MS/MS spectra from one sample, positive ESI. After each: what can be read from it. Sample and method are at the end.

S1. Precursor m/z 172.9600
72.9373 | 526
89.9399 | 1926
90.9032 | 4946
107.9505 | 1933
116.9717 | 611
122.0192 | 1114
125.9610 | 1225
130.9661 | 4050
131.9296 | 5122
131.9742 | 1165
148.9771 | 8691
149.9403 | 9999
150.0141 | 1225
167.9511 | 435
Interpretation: Reads as inorganic or metal-containing ion. RT = 2.2 min

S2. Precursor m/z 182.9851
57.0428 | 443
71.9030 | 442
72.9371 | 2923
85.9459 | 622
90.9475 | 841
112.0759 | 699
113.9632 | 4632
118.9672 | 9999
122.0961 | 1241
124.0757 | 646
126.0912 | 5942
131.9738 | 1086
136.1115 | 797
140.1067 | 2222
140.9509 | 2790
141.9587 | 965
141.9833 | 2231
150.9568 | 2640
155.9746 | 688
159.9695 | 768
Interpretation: Reads as inorganic or metal-containing ion. RT = 2.1 min

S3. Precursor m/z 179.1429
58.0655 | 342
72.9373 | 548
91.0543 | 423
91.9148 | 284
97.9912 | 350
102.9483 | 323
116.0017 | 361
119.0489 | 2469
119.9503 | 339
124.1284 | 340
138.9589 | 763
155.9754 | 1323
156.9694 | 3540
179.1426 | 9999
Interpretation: Best ion formula, uncertain: C12H19O+. This spectrum alone may not be enough to confirm it. RT = 1.9 min

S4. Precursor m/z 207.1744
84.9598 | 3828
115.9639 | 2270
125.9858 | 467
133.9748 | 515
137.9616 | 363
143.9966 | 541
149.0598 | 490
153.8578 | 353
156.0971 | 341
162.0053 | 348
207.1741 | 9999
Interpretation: Best ion formula, uncertain: C14H23O+. This spectrum alone may not be enough to confirm it. RT = 2.2 min

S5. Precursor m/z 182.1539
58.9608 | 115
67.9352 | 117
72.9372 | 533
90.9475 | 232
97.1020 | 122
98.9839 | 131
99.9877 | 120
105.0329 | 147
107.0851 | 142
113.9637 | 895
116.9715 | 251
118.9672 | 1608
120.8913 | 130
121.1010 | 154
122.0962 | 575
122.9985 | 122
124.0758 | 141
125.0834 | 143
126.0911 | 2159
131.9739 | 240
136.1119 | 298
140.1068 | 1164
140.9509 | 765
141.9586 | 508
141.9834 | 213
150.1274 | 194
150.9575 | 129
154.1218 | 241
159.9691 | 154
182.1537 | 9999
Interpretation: The ion is C11H20NO+. This scan alone may not settle the call. RT = 2.1 min

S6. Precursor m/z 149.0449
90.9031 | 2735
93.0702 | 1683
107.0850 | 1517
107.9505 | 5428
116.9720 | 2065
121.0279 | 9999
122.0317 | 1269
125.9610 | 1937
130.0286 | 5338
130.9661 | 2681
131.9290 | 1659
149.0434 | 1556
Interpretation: No annotation. RT = 2.1 min

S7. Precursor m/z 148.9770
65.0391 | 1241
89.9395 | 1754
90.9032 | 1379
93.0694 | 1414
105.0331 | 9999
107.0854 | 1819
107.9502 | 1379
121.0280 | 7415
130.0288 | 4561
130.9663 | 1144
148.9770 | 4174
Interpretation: Best ion formula, uncertain: C3H4ClFNaO2+. This scan alone may not settle the call. RT = 2.1 min

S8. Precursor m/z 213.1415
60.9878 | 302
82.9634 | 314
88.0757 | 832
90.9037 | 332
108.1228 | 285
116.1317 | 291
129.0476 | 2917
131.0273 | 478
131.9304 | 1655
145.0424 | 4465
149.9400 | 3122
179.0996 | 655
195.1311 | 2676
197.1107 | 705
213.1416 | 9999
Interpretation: Mass differences fit H2O to 195.1311. RT = 2.1 min

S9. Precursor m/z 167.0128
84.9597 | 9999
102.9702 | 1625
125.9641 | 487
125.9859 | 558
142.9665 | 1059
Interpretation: Reads as inorganic or metal-containing ion. RT = 1.9 min

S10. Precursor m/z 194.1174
58.0655 | 1586 (C3H8N+)
71.9520 | 709
111.9684 | 1197
129.9788 | 406
135.0438 | 5854 (C8H7O2+)
138.0659 | 612
194.1173 | 9999 (C11H16NO2+ precursor)
Interpretation: Likely formula C11H16NO2 ([M]+, ion C11H16NO2+). This scan alone may not settle the call. RT = 2.1 min.
Chance of each structure for C11H16NO2 [M]+: (4-carboxyphenyl)methyl-trimethylazanium, C[N+](C)(C)Cc1ccc(C(=O)O)cc1 (0.43); (3-carboxyphenyl)methyl-trimethylazanium, C[N+](C)(C)Cc1cccc(C(=O)O)c1 (0.03); none of these (0.54)

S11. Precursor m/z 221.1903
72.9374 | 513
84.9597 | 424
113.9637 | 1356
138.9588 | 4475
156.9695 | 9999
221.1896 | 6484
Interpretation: Reads as inorganic or metal-containing ion. RT = 2.2 min

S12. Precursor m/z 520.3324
87.0439 | 713 (C4H7O2+)
89.0596 | 9999 (C4H9O2+)
133.0857 | 7265 (C6H13O3+)
159.9243 | 529
177.1123 | 2059 (C8H17O4+)
338.3947 | 531
338.7305 | 460
354.6521 | 652
376.4439 | 544
380.1481 | 512
427.3637 | 493
474.8794 | 554
Interpretation: Tentatively undecaethylene glycol, OCCOCCOCCOCCOCCOCCOCCOCCOCCOCCOCCO (C22H46O12, [M+NH4]+). Likely class: Organooxygen compounds. RT = 2.0 min.
Chance of each structure for C22H46O12 [M+NH4]+: undecaethylene glycol, OCCOCCOCCOCCOCCOCCOCCOCCOCCOCCOCCO (0.57); none of these (0.43)

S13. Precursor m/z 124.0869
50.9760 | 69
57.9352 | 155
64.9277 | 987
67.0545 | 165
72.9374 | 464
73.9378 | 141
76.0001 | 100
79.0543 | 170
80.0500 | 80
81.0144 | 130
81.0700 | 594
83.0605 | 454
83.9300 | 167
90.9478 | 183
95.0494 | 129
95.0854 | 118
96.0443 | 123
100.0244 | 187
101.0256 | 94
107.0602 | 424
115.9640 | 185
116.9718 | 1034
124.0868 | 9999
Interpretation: The ion is C6H10N3+. RT = 2.2 min

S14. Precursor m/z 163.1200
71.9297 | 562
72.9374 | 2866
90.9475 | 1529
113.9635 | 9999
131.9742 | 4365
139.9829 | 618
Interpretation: Reads as inorganic or metal-containing ion. RT = 2.1 min

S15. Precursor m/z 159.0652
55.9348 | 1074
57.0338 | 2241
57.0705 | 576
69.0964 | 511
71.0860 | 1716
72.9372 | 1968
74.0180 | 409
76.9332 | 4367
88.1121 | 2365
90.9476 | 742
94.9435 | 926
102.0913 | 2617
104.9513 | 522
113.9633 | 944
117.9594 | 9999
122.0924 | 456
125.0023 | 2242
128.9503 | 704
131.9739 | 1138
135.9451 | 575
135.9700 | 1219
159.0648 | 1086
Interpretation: Best ion formula, uncertain: C7H11O4+. This scan alone may not settle the call. Much of the strong signal is not assigned to this ion. RT = 2.0 min

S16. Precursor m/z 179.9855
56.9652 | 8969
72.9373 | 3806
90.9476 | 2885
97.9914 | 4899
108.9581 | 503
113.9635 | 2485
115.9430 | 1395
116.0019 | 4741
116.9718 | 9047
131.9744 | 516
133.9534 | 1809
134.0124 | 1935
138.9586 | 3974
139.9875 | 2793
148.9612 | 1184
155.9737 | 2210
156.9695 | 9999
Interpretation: Reads as inorganic or metal-containing ion. RT = 2.2 min

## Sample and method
Acquired on: Q Exactive
Method: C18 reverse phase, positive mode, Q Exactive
Run type: blank
Project: ONR Primary - Stool
